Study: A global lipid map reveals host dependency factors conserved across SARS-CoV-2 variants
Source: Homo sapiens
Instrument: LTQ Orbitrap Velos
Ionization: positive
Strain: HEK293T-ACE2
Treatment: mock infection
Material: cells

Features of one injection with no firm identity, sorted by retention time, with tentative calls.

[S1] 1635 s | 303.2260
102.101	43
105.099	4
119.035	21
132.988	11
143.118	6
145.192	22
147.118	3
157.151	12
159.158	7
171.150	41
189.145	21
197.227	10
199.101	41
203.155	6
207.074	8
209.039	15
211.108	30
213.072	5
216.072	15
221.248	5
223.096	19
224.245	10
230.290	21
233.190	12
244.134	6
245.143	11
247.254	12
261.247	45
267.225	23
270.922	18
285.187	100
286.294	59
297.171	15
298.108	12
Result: Not annotated.

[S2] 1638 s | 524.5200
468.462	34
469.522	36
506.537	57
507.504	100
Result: Likely inorganic or metal-containing ion. Confidence 0.65.

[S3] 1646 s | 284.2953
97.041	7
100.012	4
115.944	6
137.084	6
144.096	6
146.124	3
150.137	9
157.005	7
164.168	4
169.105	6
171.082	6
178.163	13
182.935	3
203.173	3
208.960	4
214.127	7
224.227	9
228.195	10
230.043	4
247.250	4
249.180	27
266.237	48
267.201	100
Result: Ion formula probably C18H38NO+. Much of the strong signal is not assigned to this ion.

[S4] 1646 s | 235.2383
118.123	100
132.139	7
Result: Ion formula probably C12H31N2O2+. Confidence 0.86.
Annotated peaks: m/z 132.139 C7H18NO+; m/z 118.123 C6H16NO+

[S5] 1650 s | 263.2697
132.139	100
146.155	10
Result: Ion formula probably C14H35N2O2+. Confidence 0.74.
Annotated peaks: m/z 146.155 C8H20NO+; m/z 132.139 C7H18NO+

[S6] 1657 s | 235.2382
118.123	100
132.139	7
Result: Ion formula probably C12H31N2O2+. Confidence 0.81.
Annotated peaks: m/z 132.139 C7H18NO+; m/z 118.123 C6H16NO+

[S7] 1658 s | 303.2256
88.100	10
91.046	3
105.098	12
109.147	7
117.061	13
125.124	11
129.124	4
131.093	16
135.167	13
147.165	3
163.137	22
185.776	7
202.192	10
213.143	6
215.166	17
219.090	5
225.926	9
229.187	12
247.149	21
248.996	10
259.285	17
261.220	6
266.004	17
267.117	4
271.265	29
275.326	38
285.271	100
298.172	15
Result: Ion formula probably C13H32N2NaO4+. This ion alone may not settle the call. Much of the strong signal is not assigned to this ion.

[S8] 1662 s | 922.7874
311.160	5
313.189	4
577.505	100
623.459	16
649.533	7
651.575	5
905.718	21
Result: Ion formula C59H104NO6+; adduct and structure open.

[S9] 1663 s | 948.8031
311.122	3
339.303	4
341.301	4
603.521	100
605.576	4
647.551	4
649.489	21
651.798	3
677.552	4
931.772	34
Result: Ion formula C61H106NO6+; adduct and structure open.

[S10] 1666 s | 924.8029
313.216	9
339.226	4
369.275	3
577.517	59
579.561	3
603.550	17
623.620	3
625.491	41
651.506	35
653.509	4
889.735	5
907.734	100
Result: Ion formula C59H106NO6+; adduct and structure open. A better scan would help confirm this. Much of the strong signal is not assigned to this ion.

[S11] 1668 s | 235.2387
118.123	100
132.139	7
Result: Ion formula C12H31N2O2+; adduct and structure open. A better scan would help confirm this. Confidence 0.94.
Annotated peaks: m/z 132.139 C7H18NO+; m/z 118.123 C6H16NO+

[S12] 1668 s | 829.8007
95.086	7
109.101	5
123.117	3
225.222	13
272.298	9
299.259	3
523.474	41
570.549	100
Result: Low-mass fragments fit 109.101 C8H13+, 95.086 C7H11+.

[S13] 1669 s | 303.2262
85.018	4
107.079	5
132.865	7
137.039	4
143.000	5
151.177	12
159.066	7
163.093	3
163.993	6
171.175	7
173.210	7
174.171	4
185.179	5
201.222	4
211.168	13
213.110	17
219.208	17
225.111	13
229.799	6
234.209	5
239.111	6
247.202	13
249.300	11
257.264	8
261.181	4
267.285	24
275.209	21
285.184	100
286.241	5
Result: Low-mass fragments fit 171.175 C11H23O+.

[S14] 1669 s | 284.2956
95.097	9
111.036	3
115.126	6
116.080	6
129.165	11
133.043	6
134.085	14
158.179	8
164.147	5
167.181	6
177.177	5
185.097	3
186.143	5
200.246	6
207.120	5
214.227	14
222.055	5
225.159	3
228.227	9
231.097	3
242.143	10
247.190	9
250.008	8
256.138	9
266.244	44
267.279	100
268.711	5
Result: Ion formula probably C18H38NO+. Much of the strong signal is not assigned to this ion.

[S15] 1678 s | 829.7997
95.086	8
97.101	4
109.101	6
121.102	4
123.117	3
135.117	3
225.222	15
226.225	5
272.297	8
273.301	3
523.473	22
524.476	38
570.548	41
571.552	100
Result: Low-mass fragments fit 109.101 C8H13+, 95.086 C7H11+.
